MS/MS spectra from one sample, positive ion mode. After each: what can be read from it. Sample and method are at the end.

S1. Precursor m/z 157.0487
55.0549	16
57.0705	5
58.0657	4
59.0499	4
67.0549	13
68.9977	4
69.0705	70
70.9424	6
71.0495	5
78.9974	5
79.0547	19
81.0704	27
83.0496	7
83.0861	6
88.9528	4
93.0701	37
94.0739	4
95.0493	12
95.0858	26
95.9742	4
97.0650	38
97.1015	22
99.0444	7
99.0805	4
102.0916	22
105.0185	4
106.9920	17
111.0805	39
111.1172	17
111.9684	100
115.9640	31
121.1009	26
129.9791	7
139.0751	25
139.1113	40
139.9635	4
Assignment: Ion formula C7H9O4+; adduct and structure open. This scan alone may not settle the call. Much of the strong signal is not assigned to this ion. Retention 3.6 min.

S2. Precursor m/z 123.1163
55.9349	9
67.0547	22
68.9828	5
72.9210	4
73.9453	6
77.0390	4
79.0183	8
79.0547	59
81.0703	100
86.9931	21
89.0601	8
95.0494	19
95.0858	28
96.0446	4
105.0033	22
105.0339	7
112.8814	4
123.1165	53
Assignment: Best ion formula, uncertain: C9H15+. The call may need more than this one scan. Estimated probability 0.84. Retention 3.6 min.
Annotated peaks: 123.1165: C9H15+ precursor; 95.0858: C7H11+ loss of C2H4; 81.0703: C6H9+ loss of C3H6; 79.0547: C6H7+ loss of C3H8; 67.0547: C5H7+ loss of C4H8

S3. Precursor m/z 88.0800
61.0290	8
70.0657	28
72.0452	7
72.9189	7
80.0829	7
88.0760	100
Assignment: No confident match or formula. Retention 3.6 min.

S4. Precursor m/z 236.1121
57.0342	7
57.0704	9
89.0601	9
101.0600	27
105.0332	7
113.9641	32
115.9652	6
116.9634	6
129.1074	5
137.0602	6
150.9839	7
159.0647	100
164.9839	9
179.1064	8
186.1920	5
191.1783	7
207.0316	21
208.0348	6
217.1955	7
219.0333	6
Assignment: Tentatively triacetin, CC(=O)OCC(COC(C)=O)OC(C)=O (C9H14O6, [M+NH4]+). Estimated probability 0.56. Retention 3.7 min.
Annotated peaks: 159.0647: C7H11O4+ loss of C2H7NO2; 137.0602: C8H9O2+ loss of CH9NO4; 105.0332: C7H5O+; 101.0600: C5H9O2+; 89.0601: C4H9O2+; 57.0704: C4H9+; 57.0342: C3H5O+
Chance of each structure for C9H14O6 [M+NH4]+: triacetin, CC(=O)OCC(COC(C)=O)OC(C)=O 56%; 1,1-diacetyloxypropan-2-yl acetate, CC(=O)OC(C)C(OC(C)=O)OC(C)=O 8%; something else 36%

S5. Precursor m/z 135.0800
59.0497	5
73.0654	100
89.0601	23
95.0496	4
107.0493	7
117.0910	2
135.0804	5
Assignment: Ion formula C9H11O+; adduct and structure open. Retention 3.7 min.

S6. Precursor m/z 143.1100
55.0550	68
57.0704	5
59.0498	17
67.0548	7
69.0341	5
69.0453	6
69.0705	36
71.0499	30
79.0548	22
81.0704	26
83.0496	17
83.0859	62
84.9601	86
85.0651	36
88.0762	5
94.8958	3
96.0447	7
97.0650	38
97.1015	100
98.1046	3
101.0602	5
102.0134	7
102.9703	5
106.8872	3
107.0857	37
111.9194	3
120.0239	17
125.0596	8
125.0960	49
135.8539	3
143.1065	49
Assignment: No annotation. Retention 3.7 min.

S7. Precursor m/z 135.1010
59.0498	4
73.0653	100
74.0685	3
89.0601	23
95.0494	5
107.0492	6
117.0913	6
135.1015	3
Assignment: Likely 2-(2-Ethoxyethoxy)ethanol, CCOCCOCCO (C6H14O3, [M+H]+). Class: Organooxygen compounds. Estimated probability 0.80. Retention 3.7 min.
Annotated peaks: 135.1015: C6H15O3+ precursor; 117.0913: C6H13O2+ loss of H2O; 89.0601: C4H9O2+ loss of C2H6O; 73.0653: C4H9O+ (*CCOCC); 59.0498: C3H7O+ loss of C3H8O2
Chance of each structure for C6H14O3 [M+H]+: 2-(2-Ethoxyethoxy)ethanol, CCOCCOCCO 80%; something else 20%

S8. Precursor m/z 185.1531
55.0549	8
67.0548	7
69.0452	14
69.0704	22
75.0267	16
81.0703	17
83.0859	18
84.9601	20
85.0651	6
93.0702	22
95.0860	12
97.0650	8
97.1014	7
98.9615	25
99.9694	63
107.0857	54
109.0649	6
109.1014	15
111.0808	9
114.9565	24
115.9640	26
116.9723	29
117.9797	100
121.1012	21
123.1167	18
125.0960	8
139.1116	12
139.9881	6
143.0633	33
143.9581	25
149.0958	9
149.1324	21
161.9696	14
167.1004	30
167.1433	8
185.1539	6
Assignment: Likely formula C11H20O2 ([M+H]+, ion C11H21O2+). Much of the strong signal is not assigned to this ion. Retention 3.7 min.

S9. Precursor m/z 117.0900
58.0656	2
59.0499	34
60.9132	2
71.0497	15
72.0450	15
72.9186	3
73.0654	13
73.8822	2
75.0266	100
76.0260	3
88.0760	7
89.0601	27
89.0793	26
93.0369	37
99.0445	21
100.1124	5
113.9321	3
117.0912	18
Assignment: Likely formula C6H12O2 ([M+H]+, ion C6H13O2+). Much of the strong signal is not assigned to this ion. Retention 3.7 min.

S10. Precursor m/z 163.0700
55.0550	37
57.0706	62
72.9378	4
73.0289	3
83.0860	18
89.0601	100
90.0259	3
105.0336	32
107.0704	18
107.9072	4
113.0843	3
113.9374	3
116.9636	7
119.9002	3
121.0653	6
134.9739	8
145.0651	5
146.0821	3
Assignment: Small ions: 107.0704 C4H11O3+, 89.0601 C4H9O2+. Ranked ion formulas (unconfirmed): C5H11N2O4+, score 0.34. Retention 3.7 min.

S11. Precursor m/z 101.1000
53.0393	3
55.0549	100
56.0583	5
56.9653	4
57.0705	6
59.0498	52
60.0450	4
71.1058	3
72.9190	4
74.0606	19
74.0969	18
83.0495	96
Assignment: No annotation. Retention 3.7 min.

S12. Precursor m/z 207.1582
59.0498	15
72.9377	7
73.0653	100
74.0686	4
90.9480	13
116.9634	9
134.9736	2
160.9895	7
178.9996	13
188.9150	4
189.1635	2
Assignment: Likely formula C10H22O4 ([M+H]+, ion C10H23O4+). Class: Organooxygen compounds. This scan alone may not settle the call. Estimated probability 0.89. Retention 3.7 min.
Annotated peaks: 73.0653: C4H9O+; 59.0498: C3H7O+
Chance of each structure for C10H22O4 [M+H]+: COCC(C)OCC(C)OCC(C)O 34%; 2-[2-(2-methoxypropoxy)propoxy]propan-1-ol, COC(C)COC(C)COC(C)CO 7%; 1-[2-(2-methoxypropoxy)propoxy]propan-2-ol, COC(C)COC(C)COCC(C)O 3%; something else 56%

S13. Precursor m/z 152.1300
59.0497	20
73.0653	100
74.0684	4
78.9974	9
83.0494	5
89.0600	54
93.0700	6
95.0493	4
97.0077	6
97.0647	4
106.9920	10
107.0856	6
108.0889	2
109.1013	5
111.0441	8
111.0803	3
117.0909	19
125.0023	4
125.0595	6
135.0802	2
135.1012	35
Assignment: Small ions: 107.0856 C8H11+, 93.0700 C7H9+. Retention 3.8 min.

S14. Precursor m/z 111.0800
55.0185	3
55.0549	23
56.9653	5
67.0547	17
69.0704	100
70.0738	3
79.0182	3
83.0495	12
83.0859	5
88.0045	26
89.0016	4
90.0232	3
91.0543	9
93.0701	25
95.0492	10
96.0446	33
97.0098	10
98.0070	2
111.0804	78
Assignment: Likely formula C7H10O ([M+H]+, ion C7H11O+). Class: Organooxygen compounds. Estimated probability 0.73. Retention 3.8 min.
Annotated peaks: 111.0804: C7H11O+ precursor; 95.0492: C6H7O+ loss of CH4; 93.0701: C7H9+ loss of H2O; 83.0859: C6H11+ loss of CO; 83.0495: C5H7O+ loss of C2H4; 69.0704: C5H9+ loss of C2H2O; 67.0547: C5H7+ loss of C2H4O; 55.0549: C4H7+ loss of C3H4O
Chance of each structure for C7H10O [M+H]+: hepta-3,5-dien-2-one, CC=CC=CC(C)=O 12%; 4-methylhexa-3,5-dien-2-one, C=CC(C)=CC(C)=O 6%; something else 82%

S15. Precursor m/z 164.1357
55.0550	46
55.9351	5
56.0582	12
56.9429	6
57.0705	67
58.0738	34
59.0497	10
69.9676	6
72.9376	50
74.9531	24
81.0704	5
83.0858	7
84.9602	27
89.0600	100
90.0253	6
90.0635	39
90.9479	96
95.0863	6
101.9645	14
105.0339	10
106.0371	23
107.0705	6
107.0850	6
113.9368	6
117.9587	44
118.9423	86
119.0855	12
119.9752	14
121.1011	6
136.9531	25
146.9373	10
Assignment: No confident match or formula. Retention 3.8 min.

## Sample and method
Listed for the study as a whole: Bacteria, Fungi
Mass spectrometer: Q Exactive Plus
Sample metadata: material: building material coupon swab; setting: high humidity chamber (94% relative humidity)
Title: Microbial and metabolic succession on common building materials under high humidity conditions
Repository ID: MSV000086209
